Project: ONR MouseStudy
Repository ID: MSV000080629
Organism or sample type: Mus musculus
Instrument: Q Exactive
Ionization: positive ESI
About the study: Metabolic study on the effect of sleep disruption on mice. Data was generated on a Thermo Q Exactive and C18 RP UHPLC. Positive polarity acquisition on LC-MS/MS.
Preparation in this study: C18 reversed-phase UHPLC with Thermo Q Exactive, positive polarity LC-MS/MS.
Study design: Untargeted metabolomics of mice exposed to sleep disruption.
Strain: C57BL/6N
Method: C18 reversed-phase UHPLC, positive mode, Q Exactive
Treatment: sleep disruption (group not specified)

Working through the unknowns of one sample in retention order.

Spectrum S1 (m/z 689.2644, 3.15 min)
70.0654/18.2 C4H8N+
72.0810/9.2 C4H10N+
84.0445/3.0
84.0809/11.2 C5H10N+
86.0966/18.8 C5H12N+
101.0708/3.2
120.0809/7.7 C8H10N+
129.1021/7.4 C6H13N2O+
136.0757/3.2
151.0751/2.4
161.8527/2.1
166.0865/2.4
177.0537/3.5
180.1016/16.0 C10H14NO2+
197.0224/2.5
213.1229/2.4
255.0634/2.4
301.1519/2.1
303.1676/3.8
333.0619/25.2
334.0662/6.2
379.2449/2.1
433.1733/67.8
434.1767/100.0 C20H29NNaO8+
435.1800/21.3
461.1670/9.5 C24H26N2NaO6+
462.1732/4.1
463.1847/11.5
475.1833/8.0 C25H28N2NaO6+
476.1867/2.3
619.1481/2.6
689.2680/52.3 precursor
Ion formula probably C35H42N2NaO11+. This ion alone may not settle the call.

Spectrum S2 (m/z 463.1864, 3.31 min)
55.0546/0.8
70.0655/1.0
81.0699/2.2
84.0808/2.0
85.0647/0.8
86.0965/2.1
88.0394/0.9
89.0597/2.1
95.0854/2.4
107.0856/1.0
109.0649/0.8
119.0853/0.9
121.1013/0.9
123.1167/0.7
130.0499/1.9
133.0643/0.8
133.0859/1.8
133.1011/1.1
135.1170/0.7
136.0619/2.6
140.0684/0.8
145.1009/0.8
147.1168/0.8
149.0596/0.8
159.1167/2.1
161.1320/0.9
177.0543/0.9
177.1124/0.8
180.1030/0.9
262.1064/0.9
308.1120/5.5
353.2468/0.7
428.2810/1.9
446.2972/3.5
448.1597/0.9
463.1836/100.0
Fragments with one fitting formula: 161.1320 C12H17+, 159.1167 C12H15+, 147.1168 C11H15+, 145.1009 C11H13+, 135.1170 C10H15+, 133.1011 C10H13+, 130.0499 C5H8NO3+, 123.1167 C9H15+, 121.1013 C9H13+, 119.0853 C9H11+, 109.0649 C7H9O+, 107.0856 C8H11+, 95.0854 C7H11+, 89.0597 C4H9O2+, 88.0394 C3H6NO2+, 86.0965 C5H12N+, 84.0808 C5H10N+, 81.0699 C6H9+, 70.0655 C4H8N+, 55.0546 C4H7+.

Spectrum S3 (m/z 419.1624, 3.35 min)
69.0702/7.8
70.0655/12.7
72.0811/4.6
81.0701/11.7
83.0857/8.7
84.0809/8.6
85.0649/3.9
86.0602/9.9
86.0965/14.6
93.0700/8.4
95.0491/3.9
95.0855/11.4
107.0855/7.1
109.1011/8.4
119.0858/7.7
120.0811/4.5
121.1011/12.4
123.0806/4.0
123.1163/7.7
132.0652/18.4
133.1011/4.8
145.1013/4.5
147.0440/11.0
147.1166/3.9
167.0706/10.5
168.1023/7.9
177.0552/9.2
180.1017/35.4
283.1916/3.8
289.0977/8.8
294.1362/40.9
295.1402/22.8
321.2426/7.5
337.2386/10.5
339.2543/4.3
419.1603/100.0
Fragments with one fitting formula: 147.1166 C11H15+, 145.1013 C11H13+, 133.1011 C10H13+, 132.0652 C5H10NO3+, 123.1163 C9H15+, 123.0806 C8H11O+, 121.1011 C9H13+, 120.0811 C8H10N+, 119.0858 C9H11+, 109.1011 C8H13+, 107.0855 C8H11+, 95.0855 C7H11+, 93.0700 C7H9+, 86.0965 C5H12N+, 86.0602 C4H8NO+, 85.0649 C5H9O+, 84.0809 C5H10N+, 83.0857 C6H11+, 81.0701 C6H9+, 72.0811 C4H10N+, 70.0655 C4H8N+, 69.0702 C5H9+. Candidate ion formulas, none certain: C21H27N2O5S+, score 0.33.

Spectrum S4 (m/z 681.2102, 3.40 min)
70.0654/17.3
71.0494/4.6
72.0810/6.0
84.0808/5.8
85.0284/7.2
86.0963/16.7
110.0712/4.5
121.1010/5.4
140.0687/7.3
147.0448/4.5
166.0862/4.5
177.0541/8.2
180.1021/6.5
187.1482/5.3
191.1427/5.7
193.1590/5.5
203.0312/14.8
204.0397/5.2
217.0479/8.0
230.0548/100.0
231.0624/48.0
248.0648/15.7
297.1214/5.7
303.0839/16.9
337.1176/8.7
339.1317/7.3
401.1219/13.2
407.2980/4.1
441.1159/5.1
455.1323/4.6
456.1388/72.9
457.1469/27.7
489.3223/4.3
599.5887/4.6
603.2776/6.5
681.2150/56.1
Fragments with one fitting formula: 121.1010 C9H13+, 86.0963 C5H12N+, 85.0284 C4H5O2+, 84.0808 C5H10N+, 72.0810 C4H10N+, 70.0654 C4H8N+.

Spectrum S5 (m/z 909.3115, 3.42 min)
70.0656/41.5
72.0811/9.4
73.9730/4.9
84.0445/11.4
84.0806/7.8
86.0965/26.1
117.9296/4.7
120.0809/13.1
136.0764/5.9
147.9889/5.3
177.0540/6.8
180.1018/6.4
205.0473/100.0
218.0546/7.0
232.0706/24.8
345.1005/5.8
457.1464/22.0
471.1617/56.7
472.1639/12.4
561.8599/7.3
Fragments with one fitting formula: 136.0764 C8H10NO+, 120.0809 C8H10N+, 86.0965 C5H12N+, 84.0806 C5H10N+, 84.0445 C4H6NO+, 72.0811 C4H10N+, 70.0656 C4H8N+.

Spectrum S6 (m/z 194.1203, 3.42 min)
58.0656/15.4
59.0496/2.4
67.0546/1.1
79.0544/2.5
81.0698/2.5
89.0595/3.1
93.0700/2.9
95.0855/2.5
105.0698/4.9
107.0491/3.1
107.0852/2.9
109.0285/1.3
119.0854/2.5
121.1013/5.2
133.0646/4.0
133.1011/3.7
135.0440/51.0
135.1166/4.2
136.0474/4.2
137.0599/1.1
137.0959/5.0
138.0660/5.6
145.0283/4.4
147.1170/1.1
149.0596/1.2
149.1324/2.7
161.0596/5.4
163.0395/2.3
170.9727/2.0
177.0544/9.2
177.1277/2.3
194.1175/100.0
Fragments with one fitting formula: 89.0595 C4H9O2+, 58.0656 C3H8N+.

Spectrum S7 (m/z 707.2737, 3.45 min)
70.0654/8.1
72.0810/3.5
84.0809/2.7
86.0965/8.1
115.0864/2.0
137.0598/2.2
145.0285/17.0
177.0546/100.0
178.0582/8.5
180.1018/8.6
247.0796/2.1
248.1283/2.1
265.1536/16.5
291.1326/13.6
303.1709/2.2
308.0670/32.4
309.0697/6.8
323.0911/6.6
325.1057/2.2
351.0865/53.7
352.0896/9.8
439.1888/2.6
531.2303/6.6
Fragments with one fitting formula: 86.0965 C5H12N+, 70.0654 C4H8N+.

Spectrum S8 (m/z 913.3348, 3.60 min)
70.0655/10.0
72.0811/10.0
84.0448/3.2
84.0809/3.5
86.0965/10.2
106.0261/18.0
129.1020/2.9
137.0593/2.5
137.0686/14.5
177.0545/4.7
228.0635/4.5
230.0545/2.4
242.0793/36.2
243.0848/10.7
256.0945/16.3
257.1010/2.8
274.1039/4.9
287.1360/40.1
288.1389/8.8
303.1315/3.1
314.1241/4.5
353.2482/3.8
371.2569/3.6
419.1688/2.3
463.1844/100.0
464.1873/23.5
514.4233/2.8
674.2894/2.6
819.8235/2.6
Fragments with one fitting formula: 86.0965 C5H12N+, 72.0811 C4H10N+, 70.0655 C4H8N+.

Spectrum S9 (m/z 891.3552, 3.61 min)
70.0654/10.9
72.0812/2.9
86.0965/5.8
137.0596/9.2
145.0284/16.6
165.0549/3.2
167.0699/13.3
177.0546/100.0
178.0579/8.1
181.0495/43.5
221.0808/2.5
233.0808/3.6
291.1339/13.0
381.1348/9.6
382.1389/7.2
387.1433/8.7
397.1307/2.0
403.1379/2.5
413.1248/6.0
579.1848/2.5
Fragments with one fitting formula: 86.0965 C5H12N+, 70.0654 C4H8N+.

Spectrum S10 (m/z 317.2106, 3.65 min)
60.0448/9.1
67.0545/12.2 C5H7+
71.0493/14.0 C4H7O+
81.0700/22.1 C6H9+
93.0699/18.5 C7H9+
95.0854/22.4 C7H11+
105.0698/17.2 C8H9+
107.0492/21.2 C7H7O+
107.0855/20.2 C8H11+
109.1012/20.4 C8H13+
119.0853/11.3 C9H11+
121.1012/35.6 C9H13+
123.1170/23.0 C9H15+
133.0646/22.8 C9H9O+
133.1010/18.0 C10H13+
135.1168/20.8 C10H15+
145.1011/14.8 C11H13+
147.1168/22.9 C11H15+
149.0960/20.8 C10H13O+
163.1118/15.5 C11H15O+
197.1317/12.0 C15H17+
200.0287/23.7
202.0319/11.8
209.1170/37.9 C12H17O3+
217.0320/31.8
231.0478/35.6
244.0420/24.6
253.1947/29.5 C19H25+ loss of CH2O2 + H2O
254.1976/9.1
256.1361/29.7
259.0414/16.7
271.2044/25.3 C19H27O+ loss of CH2O2
276.0683/66.2
277.0721/15.0
299.1990/20.7 C20H27O2+ loss of H2O
317.2104/100.0 precursor
Likely formula C20H28O3 ([M+H]+, ion C20H29O3+).

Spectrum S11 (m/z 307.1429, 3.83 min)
80.0496/6.7 C5H6N+
119.0491/4.2 C8H7O+
144.0807/8.9 C10H10N+
147.0439/100.0 C9H7O2+
148.0473/10.2
Tentatively O=C(C=Cc1ccc(O)cc1)NCCc1c[nH]c2ccccc12 (C19H18N2O2, [M+H]+). Likely class: Indoles and derivatives.
Possible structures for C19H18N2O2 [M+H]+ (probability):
  O=C(C=Cc1ccc(O)cc1)NCCc1c[nH]c2ccccc12 (56%)
  O=C(C=Cc1ccc(O)cc1)NCCc1cc2ccccc2[nH]1 (3%)
  none of these (41%)

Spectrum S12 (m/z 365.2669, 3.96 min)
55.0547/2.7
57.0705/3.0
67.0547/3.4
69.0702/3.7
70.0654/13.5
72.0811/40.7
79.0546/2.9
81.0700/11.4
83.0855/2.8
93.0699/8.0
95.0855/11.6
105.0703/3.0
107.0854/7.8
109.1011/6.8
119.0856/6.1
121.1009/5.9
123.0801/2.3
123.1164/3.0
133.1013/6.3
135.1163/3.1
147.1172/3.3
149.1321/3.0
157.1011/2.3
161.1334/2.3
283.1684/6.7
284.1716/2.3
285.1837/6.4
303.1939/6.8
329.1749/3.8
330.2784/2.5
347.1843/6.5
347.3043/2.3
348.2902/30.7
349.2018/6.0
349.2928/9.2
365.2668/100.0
Fragments with one fitting formula: 157.1011 C12H13+, 149.1321 C11H17+, 147.1172 C11H15+, 135.1163 C10H15+, 133.1013 C10H13+, 123.1164 C9H15+, 121.1009 C9H13+, 119.0856 C9H11+, 109.1011 C8H13+, 107.0854 C8H11+, 105.0703 C8H9+, 95.0855 C7H11+, 93.0699 C7H9+, 83.0855 C6H11+, 81.0700 C6H9+, 79.0546 C6H7+, 72.0811 C4H10N+, 70.0654 C4H8N+, 69.0702 C5H9+, 67.0547 C5H7+, 57.0705 C4H9+, 55.0547 C4H7+.

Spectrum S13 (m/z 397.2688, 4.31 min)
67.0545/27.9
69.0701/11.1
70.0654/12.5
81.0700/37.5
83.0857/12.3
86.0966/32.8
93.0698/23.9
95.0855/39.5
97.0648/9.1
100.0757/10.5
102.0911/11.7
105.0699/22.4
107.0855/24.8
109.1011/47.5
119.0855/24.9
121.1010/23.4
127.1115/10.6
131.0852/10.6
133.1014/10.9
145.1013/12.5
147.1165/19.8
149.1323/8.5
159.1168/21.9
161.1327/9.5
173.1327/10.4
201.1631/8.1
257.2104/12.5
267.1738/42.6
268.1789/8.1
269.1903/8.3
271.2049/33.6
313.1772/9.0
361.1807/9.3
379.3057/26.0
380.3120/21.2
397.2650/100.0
Fragments with one fitting formula: 173.1327 C13H17+, 161.1327 C12H17+, 159.1168 C12H15+, 149.1323 C11H17+, 147.1165 C11H15+, 145.1013 C11H13+, 133.1014 C10H13+, 131.0852 C10H11+, 121.1010 C9H13+, 119.0855 C9H11+, 109.1011 C8H13+, 107.0855 C8H11+, 105.0699 C8H9+, 100.0757 C5H10NO+, 95.0855 C7H11+, 93.0698 C7H9+, 86.0966 C5H12N+, 83.0857 C6H11+, 81.0700 C6H9+, 70.0654 C4H8N+, 69.0701 C5H9+, 67.0545 C5H7+. Candidate ion formulas, none certain: C21H37N2O5+, score 0.45.

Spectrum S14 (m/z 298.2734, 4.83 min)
55.0548/6.8 C4H7+
57.0704/7.2 C4H9+
67.0546/26.9 C5H7+
69.0338/13.4 C4H5O+
69.0702/18.8 C5H9+
71.0858/12.1 C5H11+
79.0546/11.3 C6H7+
81.0700/41.2 C6H9+
83.0855/12.4 C6H11+
91.0543/7.2 C7H7+
93.0698/16.0 C7H9+
95.0855/39.6 C7H11+
97.1012/11.6 C7H13+
99.0805/8.3 C6H11O+
105.0700/8.7 C8H9+
107.0855/22.6 C8H11+
109.1011/22.4 C8H13+
111.0441/5.9 C6H7O2+
119.0856/9.4 C9H11+
121.1013/15.4 C9H13+
123.1168/10.9 C9H15+
129.0545/6.4
133.0647/22.3
133.1011/7.5 C10H13+
135.0804/15.8 C9H11O+
135.1167/13.7 C10H15+
145.1012/9.7 C11H13+
147.1168/11.0 C11H15+
149.1323/6.0 C11H17+
232.9282/6.4
250.2533/7.5 C17H32N+ loss of CH4O2
253.1943/8.6
279.2320/16.2
280.2351/7.3
280.2627/100.0 C18H34NO+ loss of H2O
281.2662/25.3
A weak lead: SPB 18:2;O2, C18H35NO2, [M+H]+.

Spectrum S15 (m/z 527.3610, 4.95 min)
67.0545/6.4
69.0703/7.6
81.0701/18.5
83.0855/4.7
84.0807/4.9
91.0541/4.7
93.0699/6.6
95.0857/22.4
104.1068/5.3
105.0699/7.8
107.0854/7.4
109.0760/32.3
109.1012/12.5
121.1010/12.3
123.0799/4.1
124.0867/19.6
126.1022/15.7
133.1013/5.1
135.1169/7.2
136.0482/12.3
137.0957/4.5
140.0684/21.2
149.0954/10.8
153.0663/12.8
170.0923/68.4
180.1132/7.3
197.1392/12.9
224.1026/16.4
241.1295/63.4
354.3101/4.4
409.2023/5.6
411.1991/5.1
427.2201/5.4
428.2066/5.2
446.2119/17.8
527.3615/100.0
Fragments with one fitting formula: 135.1169 C10H15+, 133.1013 C10H13+, 126.1022 C6H12N3+, 124.0867 C6H10N3+, 121.1010 C9H13+, 109.1012 C8H13+, 109.0760 C6H9N2+, 107.0854 C8H11+, 105.0699 C8H9+, 104.1068 C5H14NO+, 95.0857 C7H11+, 93.0699 C7H9+, 91.0541 C7H7+, 84.0807 C5H10N+, 83.0855 C6H11+, 81.0701 C6H9+, 69.0703 C5H9+, 67.0545 C5H7+. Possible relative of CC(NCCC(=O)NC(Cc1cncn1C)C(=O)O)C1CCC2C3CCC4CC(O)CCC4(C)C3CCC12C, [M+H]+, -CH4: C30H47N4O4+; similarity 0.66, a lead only.

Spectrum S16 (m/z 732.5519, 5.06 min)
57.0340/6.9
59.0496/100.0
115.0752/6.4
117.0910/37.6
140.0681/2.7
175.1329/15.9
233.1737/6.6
Candidate ion formulas, none certain: C40H79NO8P+, score 0.82. If right, neutral C40H78NO8P, [M+H]+. Assuming C40H79NO8P+: fragment formulas: 233.1737 C12H25O4+, 175.1329 C9H19O3+, 117.0910 C6H13O2+, 115.0752 C6H11O2+, 59.0496 C3H7O+, 57.0340 C3H5O+.
